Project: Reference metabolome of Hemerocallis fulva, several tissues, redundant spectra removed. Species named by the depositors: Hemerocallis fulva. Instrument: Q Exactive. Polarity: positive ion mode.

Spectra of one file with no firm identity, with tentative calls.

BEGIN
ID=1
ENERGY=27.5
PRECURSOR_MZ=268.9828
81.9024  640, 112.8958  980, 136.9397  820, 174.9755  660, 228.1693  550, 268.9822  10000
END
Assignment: Likely inorganic or metal-containing ion. Confidence 0.65.

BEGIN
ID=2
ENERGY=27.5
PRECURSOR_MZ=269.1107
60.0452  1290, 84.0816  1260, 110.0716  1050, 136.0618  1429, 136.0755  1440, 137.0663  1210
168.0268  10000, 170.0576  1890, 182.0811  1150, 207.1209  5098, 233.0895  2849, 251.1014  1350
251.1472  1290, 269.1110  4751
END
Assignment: Neutral losses: H2O to 251.1014, 2 H2O to 233.0895. Low-mass fragments fit 136.0618 C5H6N5+, 110.0716 C5H8N3+.

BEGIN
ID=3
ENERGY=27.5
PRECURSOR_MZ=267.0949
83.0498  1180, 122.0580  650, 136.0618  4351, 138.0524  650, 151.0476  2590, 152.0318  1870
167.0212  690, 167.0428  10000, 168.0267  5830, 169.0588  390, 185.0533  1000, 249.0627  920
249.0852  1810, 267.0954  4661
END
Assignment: Neutral losses: H2O to 249.0852. Low-mass fragments fit 136.0618 C5H6N5+. Often a marker: 136.0618 (protonated adenine); isomers are possible.

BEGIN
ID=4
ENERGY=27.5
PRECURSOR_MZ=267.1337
74.0607  870 = C3H8NO+, 84.0450  2400 = C4H6NO+, 93.0704  520 = C7H9+, 103.0547  350, 120.0810  550 = C8H10N+, 121.0649  10000 = C8H9O+
130.0500  1510 = C5H8NO3+, 138.0913  1720 = C8H12NO+, 166.0864  340, 221.1286  580 = C12H17N2O2+, 250.1072  1530 = C13H16NO4+, 267.1338  940 = precursor
END
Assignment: [M+H]+ of C13H18N2O4, probably gamma-glutamyltyramine, NC(CCC(=O)NCCc1ccc(O)cc1)C(=O)O. Class: Carboxylic acids and derivatives. Confidence 0.71.
Structure candidates for C13H18N2O4 [M+H]+, most likely first: gamma-glutamyltyramine, NC(CCC(=O)NCCc1ccc(O)cc1)C(=O)O, p=0.71; NC(=O)CCC(NCCc1ccc(O)cc1)C(=O)O, p=0.03; none of these, p=0.26

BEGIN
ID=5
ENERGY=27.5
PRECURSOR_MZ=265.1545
72.0815  480 = C4H10N+, 103.0546  580 = C8H7+, 120.0810  10000 = C8H10N+, 265.1552  400 = precursor
END
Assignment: [M+H]+ of C14H20N2O3; probably Phenylalanylvaline, CC(C)C(NC(=O)C(N)Cc1ccccc1)C(=O)O or a near isomer. Class: Carboxylic acids and derivatives. Confidence 0.79.
Structure candidates for C14H20N2O3 [M+H]+, most likely first: Phenylalanylvaline, CC(C)C(NC(=O)C(N)Cc1ccccc1)C(=O)O, p=0.79; none of these, p=0.21

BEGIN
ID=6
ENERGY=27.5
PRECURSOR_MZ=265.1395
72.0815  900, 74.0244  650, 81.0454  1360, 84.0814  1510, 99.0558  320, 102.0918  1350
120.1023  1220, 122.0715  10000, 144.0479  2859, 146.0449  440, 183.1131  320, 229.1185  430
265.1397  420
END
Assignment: Low-mass fragments fit 122.0715 C6H8N3+, 120.1023 C5H14NO2+, 102.0918 C5H12NO+.

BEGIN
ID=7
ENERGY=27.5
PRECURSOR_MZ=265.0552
56.9655  1810, 57.0344  2959 = C3H5O+, 69.0343  7588 = C4H5O+, 73.0290  1970 = C3H5O2+, 81.0341  2000 = C5H5O+, 85.0290  4690 = C4H5O2+
87.0082  2170 = C3H3O3+, 97.0288  6660 = C5H5O2+, 115.0392  10000 = C5H7O3+, 122.0714  4780, 125.0236  2340 = C6H5O3+, 133.0495  1990 = C5H9O4+
149.0122  2010, 161.0442  2510 = C6H9O5+
END
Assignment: Tentative composition C9H13O9+. Confidence 0.77.

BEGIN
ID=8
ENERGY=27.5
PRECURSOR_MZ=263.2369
55.0551  1720 = C4H7+, 67.0551  8848 = C5H7+, 69.0706  1970 = C5H9+, 79.0549  2230 = C6H7+, 81.0706  10000 = C6H9+, 91.0547  1910 = C7H7+
93.0704  2529 = C7H9+, 95.0861  7969 = C7H11+, 109.1016  4231 = C8H13+, 121.1014  1541 = C9H13+, 123.1171  2280 = C9H15+, 133.1012  1420 = C10H13+
245.2265  2720 = C18H29+, 263.2371  6040 = precursor
END
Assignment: The ion is C18H31O+. Class: Fatty Acyls. Confidence 1.00.

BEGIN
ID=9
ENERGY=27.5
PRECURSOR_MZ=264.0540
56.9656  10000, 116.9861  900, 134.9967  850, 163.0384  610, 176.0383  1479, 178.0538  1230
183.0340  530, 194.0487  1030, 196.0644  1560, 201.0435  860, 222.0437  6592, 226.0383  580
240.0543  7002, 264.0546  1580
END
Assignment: Likely calcium adduct ion: CaC11H14NO4+. Confidence 0.88.

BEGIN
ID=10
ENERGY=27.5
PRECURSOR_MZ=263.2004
55.0551  2010 = C4H7+, 67.0550  2891 = C5H7+, 79.0549  7021 = C6H7+, 81.0705  3669 = C6H9+, 91.0548  3149 = C7H7+, 93.0704  10000 = C7H9+
95.0861  3140 = C7H11+, 104.9927  6812, 105.0703  1970 = C8H9+, 107.0859  6611 = C8H11+, 121.1014  7251 = C9H13+, 133.1012  1570 = C10H13+
135.1169  4409 = C10H15+, 263.2007  6338 = precursor
END
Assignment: Tentatively the lipid FA 17:3;O (C17H28O3, [M+H-H2O]+). Confidence 0.55.

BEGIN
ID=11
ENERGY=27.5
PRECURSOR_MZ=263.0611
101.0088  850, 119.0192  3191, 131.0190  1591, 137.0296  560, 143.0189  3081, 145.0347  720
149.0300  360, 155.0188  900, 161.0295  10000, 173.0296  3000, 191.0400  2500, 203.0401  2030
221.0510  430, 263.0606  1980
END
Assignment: Neutral losses: C2H4O2 to 203.0401, C5H8O4 to 131.0190.

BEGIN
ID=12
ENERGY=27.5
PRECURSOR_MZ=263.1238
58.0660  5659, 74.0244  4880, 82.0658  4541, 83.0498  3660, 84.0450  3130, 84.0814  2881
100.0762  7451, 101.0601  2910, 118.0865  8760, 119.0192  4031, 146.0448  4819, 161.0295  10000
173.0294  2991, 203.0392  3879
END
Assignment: Low-mass fragments fit 146.0448 C5H8NO4+, 118.0865 C5H12NO2+, 101.0601 C5H9O2+, 100.0762 C5H10NO+.

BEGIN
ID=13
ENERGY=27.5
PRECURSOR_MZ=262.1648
69.0342  2340 = C4H5O+, 70.0659  2230 = C4H8N+, 80.0501  2830 = C5H6N+, 81.0341  2590 = C5H5O+, 82.0658  3740 = C5H8N+, 84.0814  4690 = C5H10N+
85.0290  5391 = C4H5O2+, 98.0604  2220 = C5H8NO+, 110.0604  2150 = C6H8NO+, 128.0707  5142 = C6H10NO2+, 132.0808  2661 = C9H10N+, 180.1018  10000 = C10H14NO2+
230.1386  3601 = C11H20NO4+, 262.1659  9941 = precursor
END
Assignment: Tentative composition C12H24NO5+. Confidence 0.66.

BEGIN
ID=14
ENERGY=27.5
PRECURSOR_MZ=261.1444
55.0551  770 = C4H7+, 72.0815  10000 = C4H10N+, 84.0450  4570 = C4H6NO+, 86.0970  1370 = C5H12N+, 98.0604  690 = C5H8NO+, 130.0499  910 = C5H8NO3+
132.1020  5288 = C6H14NO2+, 170.1177  500 = C9H16NO2+, 180.0659  400 = C9H10NO3+, 184.0969  760 = C9H14NO3+, 187.0391  690, 198.1129  460 = C10H16NO3+
244.1181  810 = C11H18NO5+, 261.1459  740 = precursor
END
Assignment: Tentatively gamma-Glutamylleucine, CC(C)CC(NC(=O)CCC(N)C(=O)O)C(=O)O or a related isomer (C11H20N2O5, [M+H]+). Confidence 0.52.

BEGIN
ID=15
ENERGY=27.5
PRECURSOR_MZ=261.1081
69.0343  1740 = C4H5O+, 72.0451  1670 = C3H6NO+, 74.0243  5322 = C2H4NO2+, 84.0450  4089 = C4H6NO+, 84.0814  2120 = C5H10N+, 86.0970  3120 = C5H12N+
99.0449  1780 = C5H7O2+, 99.0557  5571 = C4H7N2O+, 100.0395  2080 = C4H6NO2+, 118.0499  3479 = C4H8NO3+, 132.1017  1970 = C6H14NO2+, 145.0609  2671 = C5H9N2O3+
146.0450  10000 = C5H8NO4+, 163.0715  5171 = C5H11N2O4+
END
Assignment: C10H17N2O6+; most likely C10H16N2O6 as [M+H]+. No structure assigned. Confidence 0.87.
Structure candidates for C10H16N2O6 [M+H]+, most likely first: Oxypinnatanine, NC(CC(O)C(=O)NC1OCC=C1CO)C(=O)O, p=0.46; none of these, p=0.54

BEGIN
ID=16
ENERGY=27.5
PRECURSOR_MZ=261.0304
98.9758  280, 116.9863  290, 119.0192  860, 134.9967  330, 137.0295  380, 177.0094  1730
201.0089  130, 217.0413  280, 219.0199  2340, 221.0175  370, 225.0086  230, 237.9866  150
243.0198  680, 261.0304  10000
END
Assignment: Neutral losses: H2O to 243.0198, C2H2O to 219.0199, CO2 to 217.0413.

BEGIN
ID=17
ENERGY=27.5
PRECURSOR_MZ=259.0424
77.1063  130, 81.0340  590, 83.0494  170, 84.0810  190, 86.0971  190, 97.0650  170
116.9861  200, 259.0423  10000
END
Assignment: Low-mass fragments fit 81.0340 C5H5O+.

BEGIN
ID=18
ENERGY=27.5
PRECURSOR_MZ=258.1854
57.0708  790 = C4H9+, 72.0815  1060 = C4H10N+, 90.0920  880 = C4H12NO+, 105.0702  290 = C8H9+, 145.1009  360 = C11H13+, 160.1119  1020 = C11H14N+
161.1200  1370 = C11H15N+•, 162.1276  990 = C11H16N+, 186.1276  890 = C13H16N+, 188.0843  310, 200.1434  1000 = C14H18N+, 203.1067  310
214.1231  270 = C14H16NO+, 258.1853  10000 = precursor
END
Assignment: Tentative composition C17H24NO+. Confidence 0.54.

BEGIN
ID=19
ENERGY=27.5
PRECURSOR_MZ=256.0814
80.0501  340, 124.0395  10000 = C6H6NO2+, 145.0347  1170, 169.0346  730, 187.0452  910, 256.0817  720 = precursor
END
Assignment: C11H14NO6+; most likely C11H13NO6 as [M+H]+. No structure assigned. Confidence 0.77.
Structure candidates for C11H13NO6 [M+H]+, most likely first: ribosylnicotinic acid, O=C([O-])c1ccc[n+](C2OC(CO)C(O)C2O)c1, p=0.21; O=C(OC1OC(CO)C(O)C1O)c1cccnc1, p=0.11; O=C(OC1OC(CO)C(O)C1O)c1ccccn1, p=0.06; O=C(OC1OC(CO)C(O)C1O)c1ccncc1, p=0.04; none of these, p=0.58

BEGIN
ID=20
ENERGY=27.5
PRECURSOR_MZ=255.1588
55.0551  3350 = C4H7+, 57.0344  5811 = C3H5O+, 67.0550  8940 = C5H7+, 69.0707  3291 = C5H9+, 79.0549  7622 = C6H7+, 81.0705  3821 = C6H9+
83.0498  2629 = C5H7O+, 91.0547  3669 = C7H7+, 93.0704  9722 = C7H9+, 97.0652  2410 = C6H9O+, 107.0859  6270 = C8H11+, 135.1169  10000 = C10H15+
145.1011  2010 = C11H13+, 255.1580  6152 = precursor
END
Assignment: C14H23O4+; most likely C14H22O4 as [M+H]+. No structure assigned. Confidence 0.72.

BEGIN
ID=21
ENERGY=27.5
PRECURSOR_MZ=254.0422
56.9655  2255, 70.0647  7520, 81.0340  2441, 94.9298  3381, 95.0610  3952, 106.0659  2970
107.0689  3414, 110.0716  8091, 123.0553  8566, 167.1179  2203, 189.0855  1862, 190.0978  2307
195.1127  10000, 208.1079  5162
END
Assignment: Low-mass fragments fit 123.0553 C6H7N2O+, 110.0716 C5H8N3+, 81.0340 C5H5O+, 70.0647 C4H8N+. Often a marker: 110.0716 (histidine immonium), 70.0647 (proline immonium); isomers are possible.

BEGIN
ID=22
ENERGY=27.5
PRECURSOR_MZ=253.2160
55.0551  5039 = C4H7+, 56.9656  4360, 67.0550  5449 = C5H7+, 69.0706  7559 = C5H9+, 81.0705  8940 = C6H9+, 83.0861  4771 = C6H11+
93.0704  3040 = C7H9+, 95.0860  6709 = C7H11+, 97.1016  3350 = C7H13+, 98.9846  10000, 107.0858  2500 = C8H11+, 109.1014  2830 = C8H13+
121.1012  3569 = C9H13+, 135.1166  2830 = C10H15+
END
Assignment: The ion is C16H29O2+. Confidence 1.00.

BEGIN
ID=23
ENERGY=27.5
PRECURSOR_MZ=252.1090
136.0618  10000 = C5H6N5+
END
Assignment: [M+H]+ of C10H13N5O3; best candidate, uncertain: Deoxyadenosine, Nc1ncnc2c1ncn2C1CC(O)C(CO)O1. Confidence 0.55.
Structure candidates for C10H13N5O3 [M+H]+, most likely first: Deoxyadenosine, Nc1ncnc2c1ncn2C1CC(O)C(CO)O1, p=0.55; 5'-deoxyadenosine, CC1OC(n2cnc3c(N)ncnc32)C(O)C1O, p=0.05; none of these, p=0.40

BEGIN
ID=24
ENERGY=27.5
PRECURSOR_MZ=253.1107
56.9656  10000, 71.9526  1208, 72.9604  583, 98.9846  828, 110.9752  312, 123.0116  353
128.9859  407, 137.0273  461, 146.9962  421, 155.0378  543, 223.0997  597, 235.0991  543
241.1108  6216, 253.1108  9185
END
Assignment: Likely calcium adduct ion: CaC12H21O3+. Confidence 0.58.

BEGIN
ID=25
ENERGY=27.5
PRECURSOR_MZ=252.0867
98.9847  520, 103.0546  740 = C8H7+, 118.0654  1020 = C8H8N+, 120.0809  10000 = C8H10N+ phenylalanine immonium, 146.0600  1940 = C9H8NO+, 188.0706  1750 = C11H10NO2+
206.0811  5532 = C11H12NO3+
END
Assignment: [M+H]+ of C12H13NO5, probably n-carboxyacetyl-d-phenylalanine, O=C(O)CC(=O)NC(Cc1ccccc1)C(=O)O. Class: Carboxylic acids and derivatives. Confidence 0.74.
Structure candidates for C12H13NO5 [M+H]+, most likely first: n-carboxyacetyl-d-phenylalanine, O=C(O)CC(=O)NC(Cc1ccccc1)C(=O)O, p=0.74; none of these, p=0.26

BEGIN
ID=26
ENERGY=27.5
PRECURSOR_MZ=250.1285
69.0341  360, 70.0658  340, 84.0812  350, 85.0290  1890 = C4H5O2+, 88.0762  10000 = C4H10NO+, 97.0287  310
98.9846  1130, 177.0782  1000 = C10H11NO2+•, 206.1174  3840
END
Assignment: C10H20NO6+; most likely C10H19NO6 as [M+H]+. No structure assigned. Confidence 0.82.

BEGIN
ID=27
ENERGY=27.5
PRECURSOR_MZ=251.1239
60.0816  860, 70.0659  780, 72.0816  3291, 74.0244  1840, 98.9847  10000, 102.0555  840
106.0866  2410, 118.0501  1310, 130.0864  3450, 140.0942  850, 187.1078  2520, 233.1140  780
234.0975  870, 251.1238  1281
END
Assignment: Neutral losses: CH2O2 + H2O to 187.1078. Low-mass fragments fit 130.0864 C6H12NO2+, 118.0501 C4H8NO3+, 106.0866 C4H12NO2+.

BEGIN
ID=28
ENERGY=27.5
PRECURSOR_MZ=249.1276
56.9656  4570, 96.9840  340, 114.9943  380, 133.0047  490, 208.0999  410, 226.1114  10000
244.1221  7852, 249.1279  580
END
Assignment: Likely calcium adduct ion: CaC12H21N2O+. Confidence 0.69.

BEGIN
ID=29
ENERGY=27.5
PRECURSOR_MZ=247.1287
74.0244  1520 = C2H4NO2+, 84.0450  9399 = C4H6NO+, 85.0654  10000 = C5H9O+, 99.0556  1220 = C4H7N2O+, 100.0761  3301 = C5H10NO+, 118.0865  7280 = C5H12NO2+
130.0501  2010 = C5H8NO3+, 142.0499  2791 = C6H8NO3+, 146.0448  2549 = C5H8NO4+, 163.0715  3030 = C5H11N2O4+, 184.0966  3140 = C9H14NO3+, 212.0915  1350 = C10H14NO4+
230.1023  2681 = C10H16NO5+, 247.1290  2520 = precursor
END
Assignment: C10H19N2O5+; most likely C10H18N2O5 as [M+H]+. No structure assigned. Confidence 0.86.
Structure candidates for C10H18N2O5 [M+H]+, most likely first: gamma-glutamylvaline, CC(C)C(NC(=O)CCC(N)C(=O)O)C(=O)O, p=0.07; 2-amino-5-[[(1S)-1-carboxybutyl]amino]-5-oxopentanoic acid, CCCC(NC(=O)CCC(N)C(=O)O)C(=O)O, p=0.03; none of these, p=0.90
